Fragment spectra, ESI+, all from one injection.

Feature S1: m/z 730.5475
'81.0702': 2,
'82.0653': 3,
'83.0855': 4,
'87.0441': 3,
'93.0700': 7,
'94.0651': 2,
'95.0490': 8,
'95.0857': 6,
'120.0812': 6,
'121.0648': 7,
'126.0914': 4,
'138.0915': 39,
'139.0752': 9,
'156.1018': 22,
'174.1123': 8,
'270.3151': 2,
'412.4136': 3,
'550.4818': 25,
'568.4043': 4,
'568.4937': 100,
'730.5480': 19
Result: Probably HexCer 34:2;O4, C40H75NO10, as [M+H]+. (p = 0.72). Retention time: 6.5 min.
Peaks:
m/z 93.0700 C7H9+
m/z 95.0490 C6H7O+
m/z 95.0857 C7H11+
m/z 120.0812 C8H10N+
m/z 121.0648 C8H9O+
m/z 138.0915 C8H12NO+
m/z 139.0752 C8H11O2+
m/z 156.1018 C8H14NO2+
m/z 174.1123 C8H16NO3+
m/z 550.4818 C34H64NO4+
m/z 568.4937 C34H66NO5+
m/z 730.5480 C40H76NO10+ precursor

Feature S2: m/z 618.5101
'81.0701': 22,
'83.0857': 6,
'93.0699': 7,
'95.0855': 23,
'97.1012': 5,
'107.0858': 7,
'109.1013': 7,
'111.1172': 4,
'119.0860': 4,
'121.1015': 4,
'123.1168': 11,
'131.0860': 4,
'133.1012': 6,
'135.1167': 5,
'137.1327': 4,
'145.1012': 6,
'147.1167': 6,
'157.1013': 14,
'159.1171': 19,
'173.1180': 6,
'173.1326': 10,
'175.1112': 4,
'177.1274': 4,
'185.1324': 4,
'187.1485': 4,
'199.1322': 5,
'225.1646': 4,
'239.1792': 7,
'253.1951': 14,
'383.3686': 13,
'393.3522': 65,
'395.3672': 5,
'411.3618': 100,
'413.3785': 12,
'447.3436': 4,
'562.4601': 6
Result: Ranked ion formulas (unconfirmed): C38H68NO5+ 0.84. The first would be C38H64O5 as [M+NH4]+. Under C38H68NO5+: peaks explained: 413.3785 C29H49O+, 411.3618 C29H47O+, 395.3672 C29H47+, 383.3686 C28H47+, 253.1951 C19H25+, 239.1792 C18H23+, 225.1646 C17H21+, 199.1322 C11H19O3+, 187.1485 C14H19+, 177.1274 C12H17O+, 173.1326 C13H17+, 173.1180 C9H17O3+, 159.1171 C12H15+, 157.1013 C12H13+, 147.1167 C11H15+, 145.1012 C11H13+, 135.1167 C10H15+, 133.1012 C10H13+, 131.0860 C10H11+, 123.1168 C9H15+, 121.1015 C9H13+, 119.0860 C9H11+, 109.1013 C8H13+, 107.0858 C8H11+, 97.1012 C7H13+, 95.0855 C7H11+, 93.0699 C7H9+, 83.0857 C6H11+, 81.0701 C6H9+. Retention time: 6.7 min.

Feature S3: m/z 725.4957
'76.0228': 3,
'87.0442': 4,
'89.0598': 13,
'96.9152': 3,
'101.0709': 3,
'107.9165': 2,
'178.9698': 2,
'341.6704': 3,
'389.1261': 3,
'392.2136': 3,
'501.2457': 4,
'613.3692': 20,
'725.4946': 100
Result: Tentatively tetrakis(2-ethylhexyl) benzene-1,2,3,4-tetracarboxylate, CCCCC(CC)COC(=O)c1ccc(C(=O)OCC(CC)CCCC)c(C(=O)OCC(CC)CCCC)c1C(=O)OCC(CC)CCCC or a related isomer (C42H70O8, [M+Na]+). Likely class: Carboxylic acids and derivatives. This ion alone may not settle the call. (p = 0.50). Retention time: 6.7 min.
Peaks:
m/z 87.0442 C4H7O2+
m/z 501.2457 C26H38NaO8+
m/z 613.3692 C34H54NaO8+
m/z 725.4946 C42H70NaO8+ precursor

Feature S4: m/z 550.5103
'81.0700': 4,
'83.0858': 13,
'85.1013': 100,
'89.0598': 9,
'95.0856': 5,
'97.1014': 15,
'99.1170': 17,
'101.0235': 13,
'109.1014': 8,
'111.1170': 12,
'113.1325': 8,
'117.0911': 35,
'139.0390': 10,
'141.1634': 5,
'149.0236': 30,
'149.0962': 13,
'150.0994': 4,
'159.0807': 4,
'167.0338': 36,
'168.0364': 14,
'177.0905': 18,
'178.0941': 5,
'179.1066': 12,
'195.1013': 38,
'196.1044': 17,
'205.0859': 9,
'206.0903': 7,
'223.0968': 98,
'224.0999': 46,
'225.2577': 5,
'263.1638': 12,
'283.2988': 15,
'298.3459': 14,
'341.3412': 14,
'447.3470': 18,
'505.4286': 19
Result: Fragments with one fitting formula: 149.0962 C10H13O+, 117.0911 C6H13O2+, 113.1325 C8H17+, 111.1170 C8H15+, 109.1014 C8H13+, 101.0235 C4H5O3+, 99.1170 C7H15+, 97.1014 C7H13+, 95.0856 C7H11+, 89.0598 C4H9O2+, 85.1013 C6H13+, 83.0858 C6H11+. Retention time: 6.9 min.

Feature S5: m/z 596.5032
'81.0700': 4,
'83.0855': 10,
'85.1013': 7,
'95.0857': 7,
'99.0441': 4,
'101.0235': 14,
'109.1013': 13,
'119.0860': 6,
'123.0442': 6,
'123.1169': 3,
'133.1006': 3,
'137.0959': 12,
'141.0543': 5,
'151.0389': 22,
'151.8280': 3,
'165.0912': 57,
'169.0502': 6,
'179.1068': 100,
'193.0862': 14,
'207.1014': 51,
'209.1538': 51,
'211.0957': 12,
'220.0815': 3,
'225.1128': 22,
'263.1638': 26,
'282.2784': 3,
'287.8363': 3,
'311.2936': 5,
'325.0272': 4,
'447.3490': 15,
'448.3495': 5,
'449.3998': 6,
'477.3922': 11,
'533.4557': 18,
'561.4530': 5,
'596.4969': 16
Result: Fragments with one fitting formula: 123.0442 C7H7O2+, 119.0860 C9H11+, 109.1013 C8H13+, 101.0235 C4H5O3+, 95.0857 C7H11+, 85.1013 C6H13+, 83.0855 C6H11+. Retention time: 7.0 min.

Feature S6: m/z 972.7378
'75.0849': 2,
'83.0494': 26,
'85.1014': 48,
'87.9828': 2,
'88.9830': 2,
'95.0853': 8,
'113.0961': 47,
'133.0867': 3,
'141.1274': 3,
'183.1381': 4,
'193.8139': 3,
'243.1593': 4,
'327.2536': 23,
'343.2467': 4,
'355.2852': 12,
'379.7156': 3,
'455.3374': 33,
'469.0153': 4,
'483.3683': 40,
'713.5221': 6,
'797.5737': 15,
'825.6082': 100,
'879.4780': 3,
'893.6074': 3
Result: Fragments with one fitting formula: 113.0961 C7H13O+, 95.0853 C7H11+, 85.1014 C6H13+, 83.0494 C5H7O+. Retention time: 7.0 min.

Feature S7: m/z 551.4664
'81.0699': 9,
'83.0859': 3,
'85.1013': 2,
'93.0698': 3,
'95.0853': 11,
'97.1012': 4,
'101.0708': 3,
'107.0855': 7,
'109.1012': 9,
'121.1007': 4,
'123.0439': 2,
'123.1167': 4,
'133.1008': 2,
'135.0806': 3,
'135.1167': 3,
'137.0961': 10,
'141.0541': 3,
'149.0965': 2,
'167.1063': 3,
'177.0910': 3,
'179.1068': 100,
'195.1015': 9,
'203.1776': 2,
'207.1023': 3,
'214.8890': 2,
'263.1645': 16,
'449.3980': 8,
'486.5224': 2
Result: Best ion formula, uncertain: C34H63O5+. This ion alone may not settle the call. (p = 0.73). Retention time: 7.0 min.
Peaks:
m/z 81.0699 C6H9+
m/z 95.0853 C7H11+
m/z 107.0855 C8H11+
m/z 109.1012 C8H13+
m/z 121.1007 C9H13+
m/z 137.0961 C9H13O+
m/z 179.1068 C11H15O2+
m/z 195.1015 C11H15O3+
m/z 263.1645 C16H23O3+
m/z 449.3980 C29H53O3+

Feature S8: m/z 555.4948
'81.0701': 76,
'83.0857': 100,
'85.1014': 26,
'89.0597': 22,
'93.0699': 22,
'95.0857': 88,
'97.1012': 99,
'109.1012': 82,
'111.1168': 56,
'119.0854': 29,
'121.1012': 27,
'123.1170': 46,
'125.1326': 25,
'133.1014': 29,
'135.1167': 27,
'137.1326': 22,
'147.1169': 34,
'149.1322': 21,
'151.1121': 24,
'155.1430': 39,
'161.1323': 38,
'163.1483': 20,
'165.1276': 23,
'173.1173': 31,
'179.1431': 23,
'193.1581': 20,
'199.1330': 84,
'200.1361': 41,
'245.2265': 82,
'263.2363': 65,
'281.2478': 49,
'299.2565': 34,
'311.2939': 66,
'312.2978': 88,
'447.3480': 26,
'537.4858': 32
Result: C34H67O5+; most likely C34H66O5 as [M+H]+. No structure assigned. (p = 0.79). Retention time: 7.1 min.
Peaks:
m/z 81.0701 C6H9+
m/z 83.0857 C6H11+
m/z 85.1014 C6H13+
m/z 93.0699 C7H9+
m/z 95.0857 C7H11+
m/z 97.1012 C7H13+
m/z 109.1012 C8H13+
m/z 111.1168 C8H15+
m/z 119.0854 C9H11+
m/z 121.1012 C9H13+
m/z 123.1170 C9H15+
m/z 125.1326 C9H17+
m/z 133.1014 C10H13+
m/z 135.1167 C10H15+
m/z 137.1326 C10H17+
m/z 147.1169 C11H15+
m/z 149.1322 C11H17+
m/z 151.1121 C10H15O+
m/z 155.1430 C10H19O+
m/z 161.1323 C12H17+
m/z 163.1483 C12H19+
m/z 165.1276 C11H17O+
m/z 173.1173 C9H17O3+
m/z 179.1431 C12H19O+
m/z 193.1581 C13H21O+
m/z 199.1330 C11H19O3+
m/z 245.2265 C18H29+
m/z 263.2363 C18H31O+
m/z 281.2478 C18H33O2+
m/z 311.2939 C20H39O2+
m/z 537.4858 C34H65O4+ loss of H2O

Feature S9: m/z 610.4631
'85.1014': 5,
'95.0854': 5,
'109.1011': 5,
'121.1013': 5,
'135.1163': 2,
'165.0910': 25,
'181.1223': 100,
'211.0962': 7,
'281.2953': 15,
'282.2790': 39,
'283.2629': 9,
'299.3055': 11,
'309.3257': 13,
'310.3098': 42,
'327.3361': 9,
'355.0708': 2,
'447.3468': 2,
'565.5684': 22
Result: Fragments with one fitting formula: 121.1013 C9H13+, 95.0854 C7H11+. Retention time: 7.3 min.

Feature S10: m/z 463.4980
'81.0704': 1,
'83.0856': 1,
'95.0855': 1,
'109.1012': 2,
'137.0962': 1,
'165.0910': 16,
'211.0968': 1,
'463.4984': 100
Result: Fragments with one fitting formula: 137.0962 C9H13O+, 109.1012 C8H13+, 95.0855 C7H11+. Retention time: 7.3 min.

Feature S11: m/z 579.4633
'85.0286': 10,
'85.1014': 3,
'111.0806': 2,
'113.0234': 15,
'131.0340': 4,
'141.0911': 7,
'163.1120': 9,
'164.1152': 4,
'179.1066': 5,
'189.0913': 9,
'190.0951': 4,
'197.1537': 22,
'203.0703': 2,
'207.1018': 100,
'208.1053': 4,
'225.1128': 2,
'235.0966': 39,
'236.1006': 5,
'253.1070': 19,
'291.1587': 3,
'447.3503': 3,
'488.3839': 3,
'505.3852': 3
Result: Ranked ion formulas (unconfirmed): C35H63O6+ 0.74. The first would be C35H62O6 as [M+H]+. Under C35H63O6+: peaks explained: 253.1070 C13H17O5+, 235.0966 C13H15O4+, 207.1018 C12H15O3+, 197.1537 C12H21O2+, 189.0913 C12H13O2+, 179.1066 C11H15O2+, 163.1120 C11H15O+, 141.0911 C8H13O2+, 113.0234 C5H5O3+, 85.0286 C4H5O2+. Retention time: 7.4 min.

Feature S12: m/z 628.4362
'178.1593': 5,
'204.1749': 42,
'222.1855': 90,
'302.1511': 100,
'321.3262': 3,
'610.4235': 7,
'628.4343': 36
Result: Ranked ion formulas (unconfirmed): C41H58NO4+ 0.76. The first would be C41H57NO4 as [M+H]+. Under C41H58NO4+: fragments: 610.4235 C41H56NO3+, 222.1855 C14H24NO+, 204.1749 C14H22N+, 178.1593 C12H20N+. Retention time: 7.7 min.

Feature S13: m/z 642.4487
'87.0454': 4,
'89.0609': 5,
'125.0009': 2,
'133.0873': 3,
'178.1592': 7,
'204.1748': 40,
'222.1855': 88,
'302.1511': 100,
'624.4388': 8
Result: Ranked ion formulas (unconfirmed): C37H60N3O6+ 0.35; C42H60NO4+ 0.15. Retention time: 7.7 min.

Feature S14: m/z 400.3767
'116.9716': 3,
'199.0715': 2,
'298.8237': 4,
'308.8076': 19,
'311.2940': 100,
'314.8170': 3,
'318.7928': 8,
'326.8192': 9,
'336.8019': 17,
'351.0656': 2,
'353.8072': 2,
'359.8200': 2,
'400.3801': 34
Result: Ranked ion formulas (unconfirmed): C24H50NO3+ 0.11. Retention time: 7.8 min.

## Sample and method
Organism or sample type: Amycolatopsis
Mass spectrometer: Q-Exactive
Study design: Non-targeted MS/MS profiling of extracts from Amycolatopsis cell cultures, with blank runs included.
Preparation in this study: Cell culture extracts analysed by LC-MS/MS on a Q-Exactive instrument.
Method: Q-Exactive LC-MS/MS
Material: cell culture extract
Study: Amycolatopsis Extracts
